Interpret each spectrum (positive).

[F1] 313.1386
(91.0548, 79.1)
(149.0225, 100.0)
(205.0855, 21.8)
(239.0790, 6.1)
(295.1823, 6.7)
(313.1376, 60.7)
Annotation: Tentative formulas, best first: C14H21N2O6+ (score 0.62, explains 75%). Top candidate: [M+H]+ of C14H20N2O6. Under C14H21N2O6+: fragments: 205.0855 C12H13O3+, 149.0225 C8H5O3+, 91.0548 C7H7+. It comes off at 649 s.

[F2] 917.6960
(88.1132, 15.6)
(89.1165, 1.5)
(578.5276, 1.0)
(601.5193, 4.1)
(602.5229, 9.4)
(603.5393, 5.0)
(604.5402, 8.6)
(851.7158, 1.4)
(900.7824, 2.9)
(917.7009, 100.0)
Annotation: Tentative composition C57H98KO6+. This ion alone may not settle the call. It comes off at 605 s.

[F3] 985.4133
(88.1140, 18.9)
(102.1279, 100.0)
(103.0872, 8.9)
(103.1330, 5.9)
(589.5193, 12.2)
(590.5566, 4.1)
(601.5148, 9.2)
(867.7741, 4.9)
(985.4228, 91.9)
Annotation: Small ions: 103.0872 C4H11N2O+, 102.1279 C6H16N+. It comes off at 628 s.

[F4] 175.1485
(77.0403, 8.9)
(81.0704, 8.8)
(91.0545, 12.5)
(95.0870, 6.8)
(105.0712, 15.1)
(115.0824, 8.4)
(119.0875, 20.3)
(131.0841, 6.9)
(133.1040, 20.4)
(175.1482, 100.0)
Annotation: Tentative composition C13H19+. May be an in-source fragment. It comes off at 654 s.

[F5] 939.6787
(88.1123, 3.9)
(577.5272, 2.9)
(578.5201, 5.9) C39H71K+•
(602.5196, 3.9) C41H71K+•
(626.5220, 2.5)
(627.5308, 6.0)
(628.5372, 14.0) C43H73K+•
(630.5487, 2.9) C43H75K+•
(922.7499, 8.8)
(939.6878, 100.0) precursor
Annotation: Tentative composition C59H96KO6+. It comes off at 590 s.

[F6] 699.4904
(579.5361, 13.0)
(601.5174, 18.6) C37H70NaO4+ loss of H3PO4
(639.1602, 1.2)
(699.4910, 100.0) precursor
Annotation: Ion C37H73NaO8P+, likely [M+Na]+ of C37H73O8P; structure open. This scan alone may not settle the call. It comes off at 739 s.

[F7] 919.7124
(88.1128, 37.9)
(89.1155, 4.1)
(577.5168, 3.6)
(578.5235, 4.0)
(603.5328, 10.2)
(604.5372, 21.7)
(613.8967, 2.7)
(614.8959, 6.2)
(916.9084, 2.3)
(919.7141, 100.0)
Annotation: Ion formula C57H100KO6+; adduct and structure open. This ion alone may not settle the call. It comes off at 617 s.

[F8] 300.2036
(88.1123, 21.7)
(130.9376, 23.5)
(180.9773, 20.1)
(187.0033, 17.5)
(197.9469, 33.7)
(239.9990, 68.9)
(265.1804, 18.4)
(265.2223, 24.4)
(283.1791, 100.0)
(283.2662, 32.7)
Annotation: Tentative composition C12H30NO7+. It comes off at 688 s.

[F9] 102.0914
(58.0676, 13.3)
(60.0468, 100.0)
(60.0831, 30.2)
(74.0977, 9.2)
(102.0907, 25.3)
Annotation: Tentative composition C5H12NO+. Some main peaks are unassigned, so the spectrum may be mixed. It comes off at 673 s.

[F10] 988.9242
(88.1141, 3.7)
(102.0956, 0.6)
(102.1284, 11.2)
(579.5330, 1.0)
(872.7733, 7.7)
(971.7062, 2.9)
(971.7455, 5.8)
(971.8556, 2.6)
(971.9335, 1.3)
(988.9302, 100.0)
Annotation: Tentative composition C63H122NO6+. This scan alone may not settle the call. It comes off at 651 s.

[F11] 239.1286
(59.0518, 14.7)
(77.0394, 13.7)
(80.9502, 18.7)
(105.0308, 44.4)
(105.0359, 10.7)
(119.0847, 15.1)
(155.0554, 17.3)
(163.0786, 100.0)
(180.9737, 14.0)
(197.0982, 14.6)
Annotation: Small ions: 119.0847 C9H11+. It comes off at 695 s.

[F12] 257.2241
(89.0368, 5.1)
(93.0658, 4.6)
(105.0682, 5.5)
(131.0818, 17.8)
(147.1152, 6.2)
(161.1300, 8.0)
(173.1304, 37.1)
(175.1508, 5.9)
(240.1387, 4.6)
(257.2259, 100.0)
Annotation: Small ions: 131.0818 C5H11N2O2+. It comes off at 656 s.

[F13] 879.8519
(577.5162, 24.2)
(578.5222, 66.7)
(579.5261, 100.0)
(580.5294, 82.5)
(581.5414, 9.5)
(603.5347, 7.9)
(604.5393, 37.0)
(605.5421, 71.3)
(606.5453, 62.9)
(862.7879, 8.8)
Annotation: Tentative composition C56H112NO5+. The selected precursor is its M+1 isotope peak. It comes off at 635 s.

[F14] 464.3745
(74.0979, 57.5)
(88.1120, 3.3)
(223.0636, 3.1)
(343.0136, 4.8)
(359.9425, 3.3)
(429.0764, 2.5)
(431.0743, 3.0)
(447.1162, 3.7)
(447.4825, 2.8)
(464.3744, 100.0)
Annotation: Tentative composition C28H50NO4+. This scan alone may not settle the call. It comes off at 694 s.

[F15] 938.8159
(88.1133, 30.7)
(549.4839, 10.6)
(577.5167, 25.9) C37H69O4+
(601.5203, 16.1) C39H69O4+
(603.5332, 70.3) C39H71O4+
(623.5016, 22.0) C41H67O4+
(625.5192, 67.4) C41H69O4+
(627.5311, 100.0)
(629.5506, 17.2) C41H73O4+
(921.7513, 49.2)
Annotation: Ion formula C60H108NO6+; adduct and structure open. Class: Glycerolipids. It comes off at 592 s.

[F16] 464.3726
(74.0973, 44.8) C4H12N+
(88.1113, 6.7) C5H14N+
(429.0886, 10.3)
(464.3729, 100.0) precursor
Annotation: Tentative composition C28H50NO4+. This scan alone may not settle the call. It comes off at 649 s.

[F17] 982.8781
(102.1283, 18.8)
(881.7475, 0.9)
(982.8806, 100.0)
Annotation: Tentative composition C63H116NO6+. This scan alone may not settle the call. It comes off at 618 s.

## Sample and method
Organism listed for the study: Homo sapiens
Clinical group: Diabetic
Method: reversed-phase LC-MS QTOF positive mode
Neuropathy: no neuropathy
Project: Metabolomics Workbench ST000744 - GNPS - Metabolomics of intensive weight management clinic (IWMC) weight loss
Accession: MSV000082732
